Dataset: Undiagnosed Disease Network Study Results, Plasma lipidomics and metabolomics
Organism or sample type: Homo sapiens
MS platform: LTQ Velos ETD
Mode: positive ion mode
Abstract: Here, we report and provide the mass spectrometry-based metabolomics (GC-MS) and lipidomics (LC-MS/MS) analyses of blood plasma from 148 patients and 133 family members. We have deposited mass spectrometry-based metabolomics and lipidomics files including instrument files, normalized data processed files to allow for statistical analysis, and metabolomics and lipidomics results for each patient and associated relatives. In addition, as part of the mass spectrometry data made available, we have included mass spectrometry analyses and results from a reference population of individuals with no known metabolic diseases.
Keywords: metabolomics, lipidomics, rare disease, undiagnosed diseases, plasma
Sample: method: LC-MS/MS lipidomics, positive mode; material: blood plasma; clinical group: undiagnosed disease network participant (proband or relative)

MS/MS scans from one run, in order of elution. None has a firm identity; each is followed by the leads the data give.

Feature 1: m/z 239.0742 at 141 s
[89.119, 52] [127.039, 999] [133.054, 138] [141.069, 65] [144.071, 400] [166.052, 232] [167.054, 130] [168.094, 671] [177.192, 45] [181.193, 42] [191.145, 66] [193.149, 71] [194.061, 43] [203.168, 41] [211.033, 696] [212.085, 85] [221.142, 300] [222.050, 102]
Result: Tentative composition C10H9F2N4O+. Much of the strong signal is not assigned to this ion.

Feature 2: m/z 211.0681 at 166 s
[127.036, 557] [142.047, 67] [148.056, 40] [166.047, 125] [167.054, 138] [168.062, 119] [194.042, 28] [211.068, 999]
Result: Likely formula C10H8F2N2O ([M+H]+, ion C10H9F2N2O+).
Fragment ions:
- m/z 127.036 C7H5F2+ (loss of C3H4N2O)
- m/z 142.047 C7H6F2N+ (loss of C3H3NO)
- m/z 166.047 C9H6F2N+ (loss of CH3NO)
- m/z 167.054 C9H7F2N+•
- m/z 168.062 C9H8F2N+ (loss of HNCO)
- m/z 194.042 C10H6F2NO+ (loss of NH3)
- m/z 211.068 C10H9F2N2O+ precursor

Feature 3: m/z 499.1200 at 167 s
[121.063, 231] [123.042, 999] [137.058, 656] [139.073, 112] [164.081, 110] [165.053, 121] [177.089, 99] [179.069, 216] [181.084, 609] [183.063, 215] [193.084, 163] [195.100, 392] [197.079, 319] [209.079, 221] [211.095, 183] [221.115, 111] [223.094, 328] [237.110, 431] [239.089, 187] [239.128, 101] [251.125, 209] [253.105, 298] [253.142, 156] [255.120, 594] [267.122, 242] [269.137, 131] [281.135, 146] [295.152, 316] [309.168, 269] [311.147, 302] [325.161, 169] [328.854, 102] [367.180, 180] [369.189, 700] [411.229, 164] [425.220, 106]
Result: Likely Rufinamide, NC(=O)c1cn(Cc2c(F)cccc2F)nn1 (C10H8F2N4O, [2M+Na]+). This ion alone may not settle the call.
Fragment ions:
- m/z 164.081 C8H10N3O+
- m/z 251.125 C10H15N6O2+
- m/z 253.105 C14H15F2O2+
- m/z 267.122 C13H16N4NaO+

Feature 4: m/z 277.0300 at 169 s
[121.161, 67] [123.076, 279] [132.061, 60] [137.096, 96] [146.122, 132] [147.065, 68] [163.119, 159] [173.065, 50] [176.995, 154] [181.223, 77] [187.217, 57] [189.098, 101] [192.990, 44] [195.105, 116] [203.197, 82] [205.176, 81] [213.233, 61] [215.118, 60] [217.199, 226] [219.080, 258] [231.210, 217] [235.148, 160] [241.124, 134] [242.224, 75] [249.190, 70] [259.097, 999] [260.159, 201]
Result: The ion is C10H8F2KN4O+. This ion alone may not settle the call.

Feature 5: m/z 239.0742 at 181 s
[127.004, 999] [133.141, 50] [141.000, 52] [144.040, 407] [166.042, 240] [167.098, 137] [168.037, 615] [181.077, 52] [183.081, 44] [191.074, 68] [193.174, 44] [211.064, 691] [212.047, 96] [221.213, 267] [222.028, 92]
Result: The ion is C10H9F2N4O+. This scan alone may not settle the call.

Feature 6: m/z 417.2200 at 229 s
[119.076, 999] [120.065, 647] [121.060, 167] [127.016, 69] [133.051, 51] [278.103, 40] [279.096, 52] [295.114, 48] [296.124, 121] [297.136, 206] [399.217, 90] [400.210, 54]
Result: Small ions: 133.051 C6H5N4+, 120.065 C4H10NO3+.

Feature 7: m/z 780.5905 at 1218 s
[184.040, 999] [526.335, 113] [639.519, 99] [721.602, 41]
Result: Likely formula C45H84NO8P ([M+H-H2O]+, ion C45H83NO7P+).
Fragment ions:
- m/z 184.040 C11H6NO2+

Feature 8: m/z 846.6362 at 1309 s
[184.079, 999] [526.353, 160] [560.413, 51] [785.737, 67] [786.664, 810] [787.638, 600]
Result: Tentative composition C50H89NO7P+.
